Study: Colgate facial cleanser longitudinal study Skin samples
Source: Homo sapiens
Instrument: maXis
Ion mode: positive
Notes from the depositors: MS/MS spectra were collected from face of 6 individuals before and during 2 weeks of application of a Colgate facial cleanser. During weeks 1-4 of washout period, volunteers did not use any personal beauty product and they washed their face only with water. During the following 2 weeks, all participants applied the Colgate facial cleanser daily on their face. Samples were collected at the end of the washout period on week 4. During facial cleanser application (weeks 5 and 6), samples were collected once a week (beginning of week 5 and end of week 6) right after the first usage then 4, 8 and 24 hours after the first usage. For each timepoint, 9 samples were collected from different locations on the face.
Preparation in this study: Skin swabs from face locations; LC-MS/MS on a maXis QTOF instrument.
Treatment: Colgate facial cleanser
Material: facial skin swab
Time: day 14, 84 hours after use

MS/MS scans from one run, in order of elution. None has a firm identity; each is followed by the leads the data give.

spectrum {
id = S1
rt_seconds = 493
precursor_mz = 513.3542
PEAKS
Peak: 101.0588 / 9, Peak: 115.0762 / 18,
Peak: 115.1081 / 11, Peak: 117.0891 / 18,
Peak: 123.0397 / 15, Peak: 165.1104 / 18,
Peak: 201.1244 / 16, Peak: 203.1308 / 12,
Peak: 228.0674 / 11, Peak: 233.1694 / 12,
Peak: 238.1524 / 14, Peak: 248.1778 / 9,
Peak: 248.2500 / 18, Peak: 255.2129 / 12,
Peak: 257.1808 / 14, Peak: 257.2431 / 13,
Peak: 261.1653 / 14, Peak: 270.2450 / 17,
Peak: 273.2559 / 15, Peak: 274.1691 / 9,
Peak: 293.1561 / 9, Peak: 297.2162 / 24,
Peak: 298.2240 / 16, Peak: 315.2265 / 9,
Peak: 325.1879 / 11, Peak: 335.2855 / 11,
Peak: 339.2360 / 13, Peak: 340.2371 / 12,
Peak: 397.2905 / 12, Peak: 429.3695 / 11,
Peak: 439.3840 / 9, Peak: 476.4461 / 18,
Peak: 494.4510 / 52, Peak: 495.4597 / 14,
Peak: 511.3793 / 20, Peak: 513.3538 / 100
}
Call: Best ion formula, uncertain: C32H49O5+. A better scan would help confirm this. Some main peaks are unassigned, so the spectrum may be mixed.

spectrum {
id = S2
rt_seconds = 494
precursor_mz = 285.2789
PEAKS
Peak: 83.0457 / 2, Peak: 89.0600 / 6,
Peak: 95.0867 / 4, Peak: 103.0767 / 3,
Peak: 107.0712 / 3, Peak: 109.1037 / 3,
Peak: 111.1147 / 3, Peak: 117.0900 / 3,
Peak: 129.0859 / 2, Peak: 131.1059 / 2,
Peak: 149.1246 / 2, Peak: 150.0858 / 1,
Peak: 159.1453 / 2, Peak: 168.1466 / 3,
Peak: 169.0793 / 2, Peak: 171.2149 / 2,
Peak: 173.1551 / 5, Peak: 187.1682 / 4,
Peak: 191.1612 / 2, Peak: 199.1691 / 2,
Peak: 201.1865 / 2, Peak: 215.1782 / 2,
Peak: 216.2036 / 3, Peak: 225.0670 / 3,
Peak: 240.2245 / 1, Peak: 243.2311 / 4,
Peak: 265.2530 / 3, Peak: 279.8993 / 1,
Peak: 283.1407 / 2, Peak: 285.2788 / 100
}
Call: Main product ions: 243.2311 C15H31O2+, 187.1682 C11H23O2+, 95.0867 C7H11+. Likely formula C18H36O2 ([M+H]+, ion C18H37O2+).

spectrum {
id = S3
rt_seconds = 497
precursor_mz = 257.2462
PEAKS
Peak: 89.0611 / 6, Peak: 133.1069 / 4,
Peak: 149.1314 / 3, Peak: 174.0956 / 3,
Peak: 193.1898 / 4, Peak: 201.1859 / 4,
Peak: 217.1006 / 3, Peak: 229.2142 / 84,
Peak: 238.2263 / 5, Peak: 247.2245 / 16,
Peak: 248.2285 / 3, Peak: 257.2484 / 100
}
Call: [M+H]+ of C16H32O2; a weak lead is Ethyl myristate, CCCCCCCCCCCCCC(=O)OCC or something close to it. Likely class: Fatty Acyls. A better scan would help confirm this. Estimated probability 0.52.
Structure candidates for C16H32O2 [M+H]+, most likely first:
  Ethyl myristate, CCCCCCCCCCCCCC(=O)OCC 0.52
  Butyl laurate, CCCCCCCCCCCC(=O)OCCCC 0.04
  not listed 0.44

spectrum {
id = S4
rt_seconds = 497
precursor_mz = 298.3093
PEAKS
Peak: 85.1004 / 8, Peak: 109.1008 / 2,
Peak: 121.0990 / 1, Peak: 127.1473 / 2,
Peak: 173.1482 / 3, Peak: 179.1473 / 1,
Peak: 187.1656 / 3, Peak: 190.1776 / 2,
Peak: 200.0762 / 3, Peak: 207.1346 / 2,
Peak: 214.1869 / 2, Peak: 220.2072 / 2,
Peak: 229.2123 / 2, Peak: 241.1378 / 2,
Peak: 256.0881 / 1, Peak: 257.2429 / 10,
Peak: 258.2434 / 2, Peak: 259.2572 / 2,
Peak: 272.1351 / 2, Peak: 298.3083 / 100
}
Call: Main product ions: 127.1473 C9H19+, 109.1008 C8H13+, 85.1004 C6H13+. Best ion formula, uncertain: C19H40NO+.

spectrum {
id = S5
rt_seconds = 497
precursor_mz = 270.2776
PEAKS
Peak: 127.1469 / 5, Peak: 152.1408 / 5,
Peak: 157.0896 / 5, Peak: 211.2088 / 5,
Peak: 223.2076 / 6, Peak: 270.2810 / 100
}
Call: Best ion formula, uncertain: C17H36NO+.

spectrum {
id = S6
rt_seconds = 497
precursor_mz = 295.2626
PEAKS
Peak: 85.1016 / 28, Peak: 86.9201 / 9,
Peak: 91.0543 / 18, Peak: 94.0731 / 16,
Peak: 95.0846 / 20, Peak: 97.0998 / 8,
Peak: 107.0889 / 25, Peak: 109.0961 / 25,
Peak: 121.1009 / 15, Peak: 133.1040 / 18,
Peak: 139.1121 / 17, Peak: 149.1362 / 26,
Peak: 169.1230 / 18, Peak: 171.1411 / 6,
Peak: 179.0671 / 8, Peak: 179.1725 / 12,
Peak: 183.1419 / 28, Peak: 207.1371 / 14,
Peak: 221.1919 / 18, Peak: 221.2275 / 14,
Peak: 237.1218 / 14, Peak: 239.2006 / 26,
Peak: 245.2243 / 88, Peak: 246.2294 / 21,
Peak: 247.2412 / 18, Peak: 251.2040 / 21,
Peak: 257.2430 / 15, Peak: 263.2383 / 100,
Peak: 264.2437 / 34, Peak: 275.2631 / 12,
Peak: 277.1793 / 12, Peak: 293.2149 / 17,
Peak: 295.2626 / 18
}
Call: Main product ions: 263.2383 C18H31O+, 245.2243 C18H29+, 239.2006 C15H27O2+, 85.1016 C6H13+. A weak lead: FA 18:2 methyl ester, C19H34O2, [M+H]+. Estimated probability 0.58.

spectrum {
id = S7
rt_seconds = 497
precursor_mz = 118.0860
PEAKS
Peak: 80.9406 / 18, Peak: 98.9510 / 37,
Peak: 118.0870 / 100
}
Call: Best ion formula, uncertain: C5H12NO2+. A better scan would help confirm this.

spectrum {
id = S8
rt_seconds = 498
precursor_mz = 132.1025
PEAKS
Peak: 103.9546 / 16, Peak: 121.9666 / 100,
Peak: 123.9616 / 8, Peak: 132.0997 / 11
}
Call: Best ion formula, uncertain: C6H14NO2+. Some main peaks are unassigned, so the spectrum may be mixed.

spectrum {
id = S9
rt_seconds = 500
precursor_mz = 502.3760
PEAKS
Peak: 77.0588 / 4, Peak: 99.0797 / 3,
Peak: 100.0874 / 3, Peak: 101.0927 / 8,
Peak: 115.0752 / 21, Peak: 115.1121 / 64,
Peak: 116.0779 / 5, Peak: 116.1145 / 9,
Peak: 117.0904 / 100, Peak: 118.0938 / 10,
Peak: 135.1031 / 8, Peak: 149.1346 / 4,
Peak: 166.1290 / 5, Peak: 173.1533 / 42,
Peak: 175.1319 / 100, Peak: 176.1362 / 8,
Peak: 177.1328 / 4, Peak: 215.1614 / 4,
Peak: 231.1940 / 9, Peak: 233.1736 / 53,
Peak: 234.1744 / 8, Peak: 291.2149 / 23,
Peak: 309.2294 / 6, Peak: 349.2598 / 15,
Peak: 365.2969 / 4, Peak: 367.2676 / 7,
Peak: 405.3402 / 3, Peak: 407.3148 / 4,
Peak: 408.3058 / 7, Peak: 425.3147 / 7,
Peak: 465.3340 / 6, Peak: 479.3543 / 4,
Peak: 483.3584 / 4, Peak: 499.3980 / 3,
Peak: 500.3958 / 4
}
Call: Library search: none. Candidate ion formulas, none certain: C27H52NO7+ (score 0.09, explains 80%).

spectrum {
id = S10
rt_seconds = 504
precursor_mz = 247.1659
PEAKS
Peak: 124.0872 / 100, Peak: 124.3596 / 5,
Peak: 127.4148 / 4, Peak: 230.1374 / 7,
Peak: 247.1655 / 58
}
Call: Composition C12H19N6+; not identified further. A better scan would help confirm this. Estimated probability 0.94.

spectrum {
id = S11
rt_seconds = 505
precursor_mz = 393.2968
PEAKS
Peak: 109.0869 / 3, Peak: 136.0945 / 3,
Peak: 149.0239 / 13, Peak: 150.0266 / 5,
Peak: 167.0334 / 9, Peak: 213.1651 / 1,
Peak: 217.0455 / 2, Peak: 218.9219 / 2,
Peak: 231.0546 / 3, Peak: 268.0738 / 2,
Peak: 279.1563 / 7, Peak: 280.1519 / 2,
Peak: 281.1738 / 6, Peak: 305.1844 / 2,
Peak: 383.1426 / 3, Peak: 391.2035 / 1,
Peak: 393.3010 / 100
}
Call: Composition C24H41O4+; not identified further. A better scan would help confirm this. Estimated probability 0.91.
Structure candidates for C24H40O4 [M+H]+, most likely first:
  Hyodeoxycholic acid, CC(CCC(=O)O)C1CCC2C3CC(O)C4CC(O)CCC4(C)C3CCC12C 0.15
  ChenoDeoxyCholic acid, CC(CCC(=O)O)C1CCC2C3C(O)CC4CC(O)CCC4(C)C3CCC12C 0.03
  not listed 0.82

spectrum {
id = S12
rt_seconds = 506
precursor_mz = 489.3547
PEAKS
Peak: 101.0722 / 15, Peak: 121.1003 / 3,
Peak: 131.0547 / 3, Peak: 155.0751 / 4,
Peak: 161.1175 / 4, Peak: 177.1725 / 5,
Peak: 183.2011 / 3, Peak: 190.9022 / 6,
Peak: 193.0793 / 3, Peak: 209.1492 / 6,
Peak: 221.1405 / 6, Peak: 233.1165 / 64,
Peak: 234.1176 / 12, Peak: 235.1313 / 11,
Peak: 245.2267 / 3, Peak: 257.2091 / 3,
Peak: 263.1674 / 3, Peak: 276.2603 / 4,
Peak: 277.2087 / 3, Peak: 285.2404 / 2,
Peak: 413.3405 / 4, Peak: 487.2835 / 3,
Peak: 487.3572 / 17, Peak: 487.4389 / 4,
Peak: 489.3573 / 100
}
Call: Best ion formula, uncertain: C30H49O5+. A better scan would help confirm this. Estimated probability 0.82.

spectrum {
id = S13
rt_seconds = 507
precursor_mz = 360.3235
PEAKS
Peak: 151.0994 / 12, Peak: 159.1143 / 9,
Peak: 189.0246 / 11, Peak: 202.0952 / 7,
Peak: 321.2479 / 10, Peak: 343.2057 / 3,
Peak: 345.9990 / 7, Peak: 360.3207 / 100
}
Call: Composition C22H43NNaO+; not identified further. Another ion of the same compound would help confirm this.

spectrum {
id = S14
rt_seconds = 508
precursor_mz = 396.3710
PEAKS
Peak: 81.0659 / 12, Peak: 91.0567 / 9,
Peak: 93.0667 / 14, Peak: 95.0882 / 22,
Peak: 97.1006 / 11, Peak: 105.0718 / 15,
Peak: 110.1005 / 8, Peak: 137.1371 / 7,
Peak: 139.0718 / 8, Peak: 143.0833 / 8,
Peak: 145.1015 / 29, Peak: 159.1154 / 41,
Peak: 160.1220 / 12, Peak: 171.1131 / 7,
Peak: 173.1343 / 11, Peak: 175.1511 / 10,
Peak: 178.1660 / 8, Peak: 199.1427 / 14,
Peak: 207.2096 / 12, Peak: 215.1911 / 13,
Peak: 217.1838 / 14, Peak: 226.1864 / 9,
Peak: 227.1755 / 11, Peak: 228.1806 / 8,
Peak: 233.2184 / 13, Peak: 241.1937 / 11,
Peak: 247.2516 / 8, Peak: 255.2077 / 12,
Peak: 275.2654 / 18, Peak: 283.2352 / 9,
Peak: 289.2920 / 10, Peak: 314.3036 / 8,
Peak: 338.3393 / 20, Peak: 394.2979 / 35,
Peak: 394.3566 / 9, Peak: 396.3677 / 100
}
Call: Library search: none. No formula scored well. By mass alone: 145.1015 C11H13+, 97.1006 C7H13+.

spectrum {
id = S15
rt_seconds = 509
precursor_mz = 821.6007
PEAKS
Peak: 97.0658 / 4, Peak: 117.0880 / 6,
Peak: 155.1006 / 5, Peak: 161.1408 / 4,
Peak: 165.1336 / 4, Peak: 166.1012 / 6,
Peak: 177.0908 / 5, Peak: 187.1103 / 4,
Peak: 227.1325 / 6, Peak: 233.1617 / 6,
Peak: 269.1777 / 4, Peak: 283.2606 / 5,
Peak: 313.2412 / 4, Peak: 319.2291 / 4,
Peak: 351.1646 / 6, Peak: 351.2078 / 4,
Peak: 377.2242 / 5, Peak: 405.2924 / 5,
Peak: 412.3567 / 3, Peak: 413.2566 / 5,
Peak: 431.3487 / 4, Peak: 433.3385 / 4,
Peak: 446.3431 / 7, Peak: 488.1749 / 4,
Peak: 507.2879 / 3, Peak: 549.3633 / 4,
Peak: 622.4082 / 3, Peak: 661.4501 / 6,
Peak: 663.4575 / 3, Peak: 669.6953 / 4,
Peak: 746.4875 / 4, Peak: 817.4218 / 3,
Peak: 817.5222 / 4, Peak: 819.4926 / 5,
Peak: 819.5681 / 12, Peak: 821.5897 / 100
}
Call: Best ion formula, uncertain: C42H86NaO13+. Another ion of the same compound would help confirm this.
